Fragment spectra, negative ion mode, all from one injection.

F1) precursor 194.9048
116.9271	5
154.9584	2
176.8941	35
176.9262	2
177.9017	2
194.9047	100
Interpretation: Reads as inorganic or metal-containing ion. Elutes at 17.7 min. Energy setting: 35.

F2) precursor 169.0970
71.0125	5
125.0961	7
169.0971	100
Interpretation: Best ion formula, uncertain: C8H13N2O2-. A better scan would help confirm this. Elutes at 17.6 min. Energy setting: 35.

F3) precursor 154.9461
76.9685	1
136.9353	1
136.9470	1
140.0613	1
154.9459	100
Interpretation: Reads as inorganic or metal-containing ion. Elutes at 17.5 min. Energy setting: 35.

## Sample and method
Species: Mus musculus
Acquired on: Thermo Q Exactive Orbitrap
Study design: Atlas of fetal mouse metabolism during mid-to-late gestation in normal and diabetic (Akita) pregnancy using 13C-glucose infusion. Fetal tissues were harvested at several embryonic days and infusion time points. This dataset covers placenta samples from wild type and Akita dams.
Sample: genotype: wild type; material: placenta; method: HILIC, polarity switching, 13C-glucose tracing; chromatography: HILIC; SeQuant ZIC-HILIC (150 x 2.1mm,5um)
Title: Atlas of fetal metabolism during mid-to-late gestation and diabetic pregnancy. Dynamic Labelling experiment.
